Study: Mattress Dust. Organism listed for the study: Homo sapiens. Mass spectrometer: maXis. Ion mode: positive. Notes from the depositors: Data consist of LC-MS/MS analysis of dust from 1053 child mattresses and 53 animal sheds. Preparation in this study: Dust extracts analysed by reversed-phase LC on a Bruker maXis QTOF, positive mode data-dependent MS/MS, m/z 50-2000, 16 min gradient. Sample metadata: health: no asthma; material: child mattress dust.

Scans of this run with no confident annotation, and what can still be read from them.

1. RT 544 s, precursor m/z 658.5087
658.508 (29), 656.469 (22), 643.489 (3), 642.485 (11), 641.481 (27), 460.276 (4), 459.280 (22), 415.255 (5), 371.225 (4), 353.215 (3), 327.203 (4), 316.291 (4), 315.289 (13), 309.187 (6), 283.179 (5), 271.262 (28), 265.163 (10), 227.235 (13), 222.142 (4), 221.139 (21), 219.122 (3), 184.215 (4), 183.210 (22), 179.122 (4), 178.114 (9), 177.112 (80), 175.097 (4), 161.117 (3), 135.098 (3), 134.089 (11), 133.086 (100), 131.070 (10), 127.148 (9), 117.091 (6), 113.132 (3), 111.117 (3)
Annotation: [M+NH4]+ of C33H68O11; a weak lead is C13-Alcohol-10-ethoxylate, CCCCCCCCCCCCCOCCOCCOCCOCCOCCOCCOCCOCCOCCOCCO or something close to it. Confidence 0.52.
Peaks:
- 117.091 C6H13O2+
- 127.148 C9H19+
- 131.070 C6H11O3+
- 175.097 C8H15O4+
- 183.210 C13H27+
- 221.139 C10H21O5+
- 227.235 C15H31O+
- 265.163 C12H25O6+
- 271.262 C17H35O2+
- 309.187 C21H25O2+
- 315.289 C19H39O3+
- 327.203 C14H31O8+
- 371.225 C16H35O9+
- 415.255 C18H39O10+
- 459.280 C20H43O11+
- 460.276 C19H42NO11+
- 641.481 C33H69O11+ loss of NH3
- 658.508 precursor
Possible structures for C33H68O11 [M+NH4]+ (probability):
- C13-Alcohol-10-ethoxylate, CCCCCCCCCCCCCOCCOCCOCCOCCOCCOCCOCCOCCOCCOCCO (0.41)
- CC(C)CCCCCCCCCCOCCOCCOCCOCCOCCOCCOCCOCCOCCOCCO (0.04)
- something else (0.55)

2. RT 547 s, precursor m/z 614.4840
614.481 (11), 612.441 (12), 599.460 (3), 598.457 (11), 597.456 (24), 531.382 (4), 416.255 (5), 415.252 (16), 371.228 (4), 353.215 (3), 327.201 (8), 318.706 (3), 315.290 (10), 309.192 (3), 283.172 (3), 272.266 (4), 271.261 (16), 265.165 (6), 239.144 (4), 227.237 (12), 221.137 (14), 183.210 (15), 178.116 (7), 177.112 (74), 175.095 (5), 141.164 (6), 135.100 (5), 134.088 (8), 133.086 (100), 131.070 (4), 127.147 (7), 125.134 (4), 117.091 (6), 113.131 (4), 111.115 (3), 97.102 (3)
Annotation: [M+NH4]+ of C31H64O10; a weak lead is CCCCCCCCCCCCCOCCOCCOCCOCCOCCOCCOCCOCCOCCO or something close to it. Class: Organooxygen compounds. Confidence 0.51.
Peaks:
- 113.131 C8H17+
- 117.091 C6H13O2+
- 127.147 C9H19+
- 135.100 C6H15O3+
- 141.164 C10H21+
- 175.095 C8H15O4+
- 183.210 C13H27+
- 221.137 C10H21O5+
- 227.237 C15H31O+
- 265.165 C12H25O6+
- 271.261 C17H35O2+
- 315.290 C19H39O3+
- 327.201 C14H31O8+
- 371.228 C16H35O9+
- 415.252 C18H39O10+
- 597.456 C31H65O10+ loss of NH3
- 614.481 precursor
Possible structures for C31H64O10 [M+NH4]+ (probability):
- CCCCCCCCCCCCCOCCOCCOCCOCCOCCOCCOCCOCCOCCO (0.37)
- CC(C)CCCCCCCCCCOCCOCCOCCOCCOCCOCCOCCOCCOCCO (0.06)
- CCCCCCCCCCC(C)COCCOCCOCCOCCOCCOCCOCCOCCOCCO (0.04)
- something else (0.53)

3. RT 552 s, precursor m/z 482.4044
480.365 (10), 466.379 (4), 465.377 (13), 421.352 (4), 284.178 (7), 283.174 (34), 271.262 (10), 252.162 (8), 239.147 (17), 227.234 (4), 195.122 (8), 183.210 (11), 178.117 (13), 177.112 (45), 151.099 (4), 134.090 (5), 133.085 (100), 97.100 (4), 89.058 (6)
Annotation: C25H56NO7+; most likely C25H52O7 as [M+NH4]+. No structure assigned. Class: Organooxygen compounds. Confidence 0.87.
Peaks:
- 97.100 C7H13+
- 183.210 C13H27+
- 195.122 C8H19O5+
- 239.147 C10H23O6+
- 283.174 C12H27O7+
- 421.352 C23H49O6+ loss of C2H7NO
- 465.377 C25H53O7+ loss of NH3
Possible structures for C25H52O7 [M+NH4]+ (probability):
- CCCCCCCCCCCCCOCCOCCOCCOCCOCCOCCO (0.24)
- CCCCCCCCCCCC(C)OCCOCCOCCOCCOCCOCCO (in silico) (0.08)
- something else (0.68)

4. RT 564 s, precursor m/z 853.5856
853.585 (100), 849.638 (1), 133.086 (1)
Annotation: Tentative composition C42H86NaO15+. Another ion of the same compound would help confirm this.

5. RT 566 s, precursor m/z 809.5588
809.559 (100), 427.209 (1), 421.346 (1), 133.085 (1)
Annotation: C40H82NaO14+; most likely C40H82O14 as [M+Na]+. No structure assigned. Another ion of the same compound would help confirm this. Confidence 0.73.

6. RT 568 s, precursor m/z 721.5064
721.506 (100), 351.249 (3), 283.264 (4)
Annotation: C36H74NaO12+; most likely C36H74O12 as [M+Na]+. No structure assigned. Another ion of the same compound would help confirm this. Confidence 0.81.
Peaks:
- 283.264 C18H35O2+
- 721.506 precursor

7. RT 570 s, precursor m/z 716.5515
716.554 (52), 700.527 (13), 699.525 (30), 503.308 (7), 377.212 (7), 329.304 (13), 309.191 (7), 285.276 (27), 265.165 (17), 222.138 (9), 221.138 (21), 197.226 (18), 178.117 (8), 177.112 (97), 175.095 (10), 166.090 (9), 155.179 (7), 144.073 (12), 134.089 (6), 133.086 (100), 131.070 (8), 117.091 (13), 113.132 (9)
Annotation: C36H78NO12+; most likely C36H74O12 as [M+NH4]+. No structure assigned. Confidence 0.86.
Peaks:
- 113.132 C8H17+
- 117.091 C6H13O2+
- 131.070 C6H11O3+
- 155.179 C11H23+
- 175.095 C8H15O4+
- 197.226 C14H29+
- 221.138 C10H21O5+
- 265.165 C12H25O6+
- 285.276 C18H37O2+
- 309.191 C14H29O7+
- 329.304 C20H41O3+
- 503.308 C22H47O12+
- 699.525 C36H75O12+ loss of NH3
- 716.554 precursor
Possible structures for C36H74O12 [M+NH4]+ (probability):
- CCCCCCCCCCCCCCOCCOCCOCCOCCOCCOCCOCCOCCOCCOCCOCCO (0.43)
- something else (0.57)

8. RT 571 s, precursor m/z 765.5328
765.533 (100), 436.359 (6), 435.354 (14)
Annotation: Tentative composition C38H78NaO13+. Another ion of the same compound would help confirm this.

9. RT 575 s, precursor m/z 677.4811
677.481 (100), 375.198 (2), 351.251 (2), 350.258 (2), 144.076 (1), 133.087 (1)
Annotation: Tentative composition C34H70NaO11+. Another ion of the same compound would help confirm this. Confidence 0.68.
Peaks:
- 375.198 C16H32NaO8+
- 677.481 precursor

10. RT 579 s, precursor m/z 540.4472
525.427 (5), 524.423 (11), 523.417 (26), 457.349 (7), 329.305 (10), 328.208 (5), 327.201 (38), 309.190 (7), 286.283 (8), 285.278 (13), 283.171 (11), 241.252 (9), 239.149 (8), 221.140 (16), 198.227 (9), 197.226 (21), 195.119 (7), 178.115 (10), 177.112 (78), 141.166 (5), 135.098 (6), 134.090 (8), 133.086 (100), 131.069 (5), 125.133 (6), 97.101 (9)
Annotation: C28H62NO8+; most likely C28H58O8 as [M+NH4]+. No structure assigned. A better scan would help confirm this. Confidence 0.82.
Peaks:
- 97.101 C7H13+
- 125.133 C9H17+
- 131.069 C6H11O3+
- 197.226 C14H29+
- 239.149 C10H23O6+
- 241.252 C16H33O+
- 285.278 C18H37O2+
- 327.201 C14H31O8+
- 523.417 C28H59O8+ loss of NH3
Possible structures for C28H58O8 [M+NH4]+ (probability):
- CCCCCCCCCCCCCCOCCOCCOCCOCCOCCOCCOCCO (0.39)
- something else (0.61)

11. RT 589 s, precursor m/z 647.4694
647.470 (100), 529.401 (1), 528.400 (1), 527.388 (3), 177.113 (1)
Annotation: C33H68NaO10+; most likely C33H68O10 as [M+Na]+. No structure assigned. A better scan would help confirm this. Confidence 0.72.
Peaks:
- 527.388 C28H56NaO7+
- 529.401 C28H58NaO7+
- 647.470 precursor
Possible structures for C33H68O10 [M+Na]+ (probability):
- CCCCCCCCCCCCCCCOCCOCCOCCOCCOCCOCCOCCOCCOCCO (0.28)
- CCCCCCCCCCCCCOCCOCCOCCOCCOCCOCCOCCOCCOCCOCC (0.08)
- CCCCCCCCCCCCOCC(C)OCC(C)OCC(C)OCCOCCOCCOCCOCCOCCO (0.04)
- something else (0.60)

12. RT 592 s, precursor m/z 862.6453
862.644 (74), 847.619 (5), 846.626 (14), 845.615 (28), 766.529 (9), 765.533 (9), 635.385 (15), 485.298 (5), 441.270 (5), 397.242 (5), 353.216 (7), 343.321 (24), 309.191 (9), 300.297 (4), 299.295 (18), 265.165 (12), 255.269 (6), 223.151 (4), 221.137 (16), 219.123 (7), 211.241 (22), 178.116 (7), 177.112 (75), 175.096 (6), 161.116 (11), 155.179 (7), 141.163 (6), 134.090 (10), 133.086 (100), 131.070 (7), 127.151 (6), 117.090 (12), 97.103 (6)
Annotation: [M+NH4]+ of C43H88O15; a weak lead is CCCCCCCCCCCCCCCOCCOCCOCCOCCOCCOCCOCCOCCOCCOCCOCCOCCOCCOCCO or something close to it. Class: Organooxygen compounds. Confidence 0.51.
Peaks:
- 97.103 C7H13+
- 117.090 C6H13O2+
- 131.070 C6H11O3+
- 141.163 C10H21+
- 155.179 C11H23+
- 161.116 C8H17O3+
- 175.096 C8H15O4+
- 211.241 C15H31+
- 219.123 C10H19O5+
- 221.137 C10H21O5+
- 255.269 C17H35O+
- 265.165 C12H25O6+
- 299.295 C19H39O2+
- 309.191 C14H29O7+
- 343.321 C21H43O3+
- 353.216 C16H33O8+
- 397.242 C18H37O9+
- 441.270 C20H41O10+
- 635.385 C28H59O15+
- 845.615 C43H89O15+ loss of NH3
- 862.644 precursor
Possible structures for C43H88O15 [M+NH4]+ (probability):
- CCCCCCCCCCCCCCCOCCOCCOCCOCCOCCOCCOCCOCCOCCOCCOCCOCCOCCOCCO (0.29)
- something else (0.71)

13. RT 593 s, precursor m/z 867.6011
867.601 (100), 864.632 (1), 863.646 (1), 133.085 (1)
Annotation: Tentative composition C43H88NaO15+. A better scan would help confirm this.

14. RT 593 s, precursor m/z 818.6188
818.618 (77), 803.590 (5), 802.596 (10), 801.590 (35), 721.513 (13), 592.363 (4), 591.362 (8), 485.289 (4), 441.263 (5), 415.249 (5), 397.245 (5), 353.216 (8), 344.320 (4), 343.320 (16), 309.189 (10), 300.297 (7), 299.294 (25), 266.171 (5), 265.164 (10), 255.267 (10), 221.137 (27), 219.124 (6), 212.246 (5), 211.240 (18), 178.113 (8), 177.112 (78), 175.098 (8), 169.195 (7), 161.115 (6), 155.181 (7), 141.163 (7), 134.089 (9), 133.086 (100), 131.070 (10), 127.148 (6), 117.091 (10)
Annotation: [M+NH4]+ of C41H84O14; a weak lead is CCCCCCCCCCCCCCCOCCOCCOCCOCCOCCOCCOCCOCCOCCOCCOCCOCCOCCO or something close to it. Class: Organooxygen compounds. Confidence 0.51.
Peaks:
- 117.091 C6H13O2+
- 127.148 C9H19+
- 131.070 C6H11O3+
- 141.163 C10H21+
- 155.181 C11H23+
- 161.115 C8H17O3+
- 169.195 C12H25+
- 211.240 C15H31+
- 219.124 C10H19O5+
- 221.137 C10H21O5+
- 255.267 C17H35O+
- 265.164 C12H25O6+
- 299.294 C19H39O2+
- 309.189 C14H29O7+
- 343.320 C21H43O3+
- 353.216 C16H33O8+
- 397.245 C18H37O9+
- 441.263 C27H37O5+
- 591.362 C26H55O14+
- 801.590 C41H85O14+ loss of NH3
- 818.618 precursor
Possible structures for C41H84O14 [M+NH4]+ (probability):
- CCCCCCCCCCCCCCCOCCOCCOCCOCCOCCOCCOCCOCCOCCOCCOCCOCCOCCO (0.38)
- something else (0.62)

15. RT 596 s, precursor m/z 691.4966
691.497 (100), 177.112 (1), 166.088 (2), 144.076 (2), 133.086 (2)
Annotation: C35H72NaO11+; most likely C35H72O11 as [M+Na]+. No structure assigned. Another ion of the same compound would help confirm this. Confidence 0.77.

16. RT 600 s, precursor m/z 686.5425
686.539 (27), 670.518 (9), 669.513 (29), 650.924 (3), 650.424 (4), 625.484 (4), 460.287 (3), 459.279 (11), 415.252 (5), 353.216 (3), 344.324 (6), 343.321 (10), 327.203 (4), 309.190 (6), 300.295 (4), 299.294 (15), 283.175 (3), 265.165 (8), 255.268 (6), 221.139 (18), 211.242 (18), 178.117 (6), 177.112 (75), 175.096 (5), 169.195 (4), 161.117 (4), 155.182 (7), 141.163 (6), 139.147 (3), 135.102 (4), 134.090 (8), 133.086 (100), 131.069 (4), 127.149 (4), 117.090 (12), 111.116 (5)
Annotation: C35H76NO11+; most likely C35H72O11 as [M+NH4]+. No structure assigned. Class: Organooxygen compounds. Confidence 0.89.
Peaks:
- 111.116 C8H15+
- 117.090 C6H13O2+
- 131.069 C6H11O3+
- 141.163 C10H21+
- 161.117 C8H17O3+
- 175.096 C8H15O4+
- 211.242 C15H31+
- 221.139 C10H21O5+
- 255.268 C17H35O+
- 265.165 C12H25O6+
- 299.294 C19H39O2+
- 309.190 C14H29O7+
- 343.321 C21H43O3+
- 415.252 C18H39O10+
- 459.279 C20H43O11+
- 669.513 C35H73O11+ loss of NH3
- 686.539 precursor
Possible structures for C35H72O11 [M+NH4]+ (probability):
- CCCCCCCCCCCCCCCOCCOCCOCCOCCOCCOCCOCCOCCOCCOCCO (0.52)
- something else (0.48)
